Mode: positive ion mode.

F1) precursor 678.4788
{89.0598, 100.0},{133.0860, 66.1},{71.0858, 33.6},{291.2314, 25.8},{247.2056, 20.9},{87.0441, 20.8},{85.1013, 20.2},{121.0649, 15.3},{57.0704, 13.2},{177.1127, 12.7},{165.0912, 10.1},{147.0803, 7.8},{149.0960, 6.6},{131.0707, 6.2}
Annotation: [M+NH4]+ of C35H64O11; a weak lead is CCCCCCCCCc1ccc(OCCOCCOCCOCCOCCOCCOCCOCCOCCOCCO)cc1 or something close to it. (p = 0.52). Eluted at 4.7 min.
Structure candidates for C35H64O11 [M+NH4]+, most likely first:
- CCCCCCCCCc1ccc(OCCOCCOCCOCCOCCOCCOCCOCCOCCOCCO)cc1: 18%
- CCCCCCC(C)(C)c1ccc(OCCOCCOCCOCCOCCOCCOCCOCCOCCOCCO)cc1: 14%
- CC(C)CC(C)CC(C)c1ccc(OCCOCCOCCOCCOCCOCCOCCOCCOCCOCCO)cc1: 6%
- not listed: 62%
Annotated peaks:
- 57.0704: C4H9+
- 71.0858: C5H11+
- 85.1013: C6H13+
- 87.0441: C4H7O2+
- 89.0598: C4H9O2+
- 121.0649: C8H9O+
- 131.0707: C6H11O3+
- 133.0860: C6H13O3+
- 147.0803: C10H11O+
- 149.0960: C10H13O+
- 165.0912: C10H13O2+
- 177.1127: C8H17O4+
- 247.2056: C17H27O+
- 291.2314: C19H31O2+

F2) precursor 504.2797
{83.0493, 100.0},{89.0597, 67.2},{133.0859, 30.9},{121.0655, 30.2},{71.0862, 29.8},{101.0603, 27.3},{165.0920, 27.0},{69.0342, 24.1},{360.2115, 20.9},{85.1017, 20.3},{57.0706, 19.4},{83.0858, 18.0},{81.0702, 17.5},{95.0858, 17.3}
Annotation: Ion C24H42NO10+, likely [M+NH4]+ of C24H38O10; structure open. A better scan would help confirm this. (p = 0.72). Eluted at 4.7 min.
Annotated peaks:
- 57.0706: C4H9+
- 69.0342: C4H5O+
- 71.0862: C5H11+
- 81.0702: C6H9+
- 83.0493: C5H7O+
- 83.0858: C6H11+
- 85.1017: C6H13+
- 89.0597: C4H9O2+
- 95.0858: C7H11+
- 101.0603: C5H9O2+
- 121.0655: C8H9O+
- 133.0859: C6H13O3+
- 165.0920: C10H13O2+

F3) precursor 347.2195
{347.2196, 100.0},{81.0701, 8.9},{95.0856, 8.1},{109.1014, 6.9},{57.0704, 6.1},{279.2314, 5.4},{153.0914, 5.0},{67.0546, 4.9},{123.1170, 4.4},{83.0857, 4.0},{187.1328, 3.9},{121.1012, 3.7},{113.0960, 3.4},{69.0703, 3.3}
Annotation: Tentative composition C19H32NaO4+. (p = 0.54). Eluted at 4.7 min.
Annotated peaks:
- 57.0704: C4H9+
- 67.0546: C5H7+
- 69.0703: C5H9+
- 81.0701: C6H9+
- 83.0857: C6H11+
- 95.0856: C7H11+
- 109.1014: C8H13+
- 113.0960: C7H13O+
- 121.1012: C9H13+
- 123.1170: C9H15+
- 153.0914: C9H13O2+
- 187.1328: C10H19O3+
- 279.2314: C18H31O2+
- 347.2196: C19H32NaO4+ precursor

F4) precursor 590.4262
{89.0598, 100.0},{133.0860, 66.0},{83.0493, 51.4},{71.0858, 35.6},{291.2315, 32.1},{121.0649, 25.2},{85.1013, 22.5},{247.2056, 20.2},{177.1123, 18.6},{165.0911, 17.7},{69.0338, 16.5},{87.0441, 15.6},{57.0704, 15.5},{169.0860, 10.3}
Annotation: [M+NH4]+ of C31H56O9; a weak lead is CCCCCCCCCc1ccc(OCCOCCOCCOCCOCCOCCOCCOCCO)cc1 or something close to it. (p = 0.52). Eluted at 4.8 min.
Structure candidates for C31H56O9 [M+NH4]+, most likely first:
- CCCCCCCCCc1ccc(OCCOCCOCCOCCOCCOCCOCCOCCO)cc1: 30%
- CCCCCCC(C)(C)c1ccc(OCCOCCOCCOCCOCCOCCOCCOCCO)cc1: 20%
- not listed: 50%
Annotated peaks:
- 57.0704: C4H9+
- 69.0338: C4H5O+
- 71.0858: C5H11+
- 83.0493: C5H7O+
- 85.1013: C6H13+
- 87.0441: C4H7O2+
- 121.0649: C8H9O+
- 165.0911: C10H13O2+
- 169.0860: C9H13O3+
- 247.2056: C17H27O+
- 291.2315: C19H31O2+

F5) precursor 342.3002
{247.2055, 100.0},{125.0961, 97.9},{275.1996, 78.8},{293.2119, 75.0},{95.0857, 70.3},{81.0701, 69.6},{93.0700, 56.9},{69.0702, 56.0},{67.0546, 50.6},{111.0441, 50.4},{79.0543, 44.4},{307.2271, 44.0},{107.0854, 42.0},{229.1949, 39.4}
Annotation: Ion C20H40NO3+, likely [M+NH4]+ of C20H36O3; structure open. (p = 0.83). Eluted at 4.8 min.
Annotated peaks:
- 67.0546: C5H7+
- 69.0702: C5H9+
- 79.0543: C6H7+
- 81.0701: C6H9+
- 93.0700: C7H9+
- 95.0857: C7H11+
- 107.0854: C8H11+
- 111.0441: C6H7O2+
- 125.0961: C8H13O+
- 229.1949: C17H25+
- 247.2055: C17H27O+

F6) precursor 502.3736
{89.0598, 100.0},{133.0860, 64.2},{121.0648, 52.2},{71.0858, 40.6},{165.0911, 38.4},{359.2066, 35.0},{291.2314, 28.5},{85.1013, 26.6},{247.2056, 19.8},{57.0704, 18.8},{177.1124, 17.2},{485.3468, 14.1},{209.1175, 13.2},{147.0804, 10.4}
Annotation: [M+NH4]+ of C27H48O7; a weak lead is CCCCCCCCCc1ccc(OCCOCCOCCOCCOCCOCCO)cc1 or something close to it. Likely class: Benzene and substituted derivatives. (p = 0.51). Eluted at 4.8 min.
Structure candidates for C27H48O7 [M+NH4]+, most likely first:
- CCCCCCC(C)(C)c1ccc(OCCOCCOCCOCCOCCOCCO)cc1: 21%
- CCCCCCCCCc1ccc(OCCOCCOCCOCCOCCOCCO)cc1: 14%
- not listed: 65%
Annotated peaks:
- 57.0704: C4H9+
- 71.0858: C5H11+
- 85.1013: C6H13+
- 121.0648: C8H9O+
- 147.0804: C10H11O+
- 165.0911: C10H13O2+
- 209.1175: C12H17O3+
- 247.2056: C17H27O+
- 359.2066: C18H31O7+
- 485.3468: C27H49O7+

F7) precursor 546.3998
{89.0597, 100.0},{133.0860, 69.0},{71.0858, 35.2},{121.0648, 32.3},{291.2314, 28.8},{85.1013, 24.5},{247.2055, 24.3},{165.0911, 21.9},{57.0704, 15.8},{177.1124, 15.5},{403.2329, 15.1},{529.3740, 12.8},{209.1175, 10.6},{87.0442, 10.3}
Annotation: [M+NH4]+ of C29H52O8; a weak lead is CCCCCCCCCc1ccc(OCCOCCOCCOCCOCCOCCOCCO)cc1 or something close to it. Likely class: Benzene and substituted derivatives. (p = 0.52). Eluted at 4.8 min.
Structure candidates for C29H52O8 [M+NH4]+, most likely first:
- CCCCCCCCCc1ccc(OCCOCCOCCOCCOCCOCCOCCO)cc1: 22%
- CCCCCCC(C)(C)c1ccc(OCCOCCOCCOCCOCCOCCOCCO)cc1: 18%
- not listed: 60%
Annotated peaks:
- 57.0704: C4H9+
- 71.0858: C5H11+
- 85.1013: C6H13+
- 87.0442: C4H7O2+
- 121.0648: C8H9O+
- 165.0911: C10H13O2+
- 209.1175: C12H17O3+
- 247.2055: C17H27O+
- 291.2314: C19H31O2+
- 403.2329: C20H35O8+
- 529.3740: C29H53O8+

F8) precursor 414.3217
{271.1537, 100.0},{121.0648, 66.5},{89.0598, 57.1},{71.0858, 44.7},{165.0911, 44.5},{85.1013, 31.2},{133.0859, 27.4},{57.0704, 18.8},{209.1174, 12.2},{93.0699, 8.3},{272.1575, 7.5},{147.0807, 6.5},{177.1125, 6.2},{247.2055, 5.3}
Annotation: [M+NH4]+ of C23H40O5; a weak lead is nonoxynol 4, CCCCCCCCCc1ccc(OCCOCCOCCOCCO)cc1 or something close to it. (p = 0.51). Eluted at 4.8 min.
Structure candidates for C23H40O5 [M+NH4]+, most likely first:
- CCCCCCC(C)(C)c1ccc(OCCOCCOCCOCCO)cc1: 30%
- nonoxynol 4, CCCCCCCCCc1ccc(OCCOCCOCCOCCO)cc1: 19%
- not listed: 51%
Annotated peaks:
- 57.0704: C4H9+
- 71.0858: C5H11+
- 85.1013: C6H13+
- 93.0699: C7H9+
- 121.0648: C8H9O+
- 147.0807: C10H11O+
- 165.0911: C10H13O2+
- 209.1174: C12H17O3+
- 271.1537: C14H23O5+

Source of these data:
Source given for the study: environmental samples
Mass spectrometer: Q Exactive
Preparation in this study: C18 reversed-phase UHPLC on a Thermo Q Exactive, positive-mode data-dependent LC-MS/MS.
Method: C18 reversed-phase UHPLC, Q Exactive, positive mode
Project: EMP 500 Metabolomics
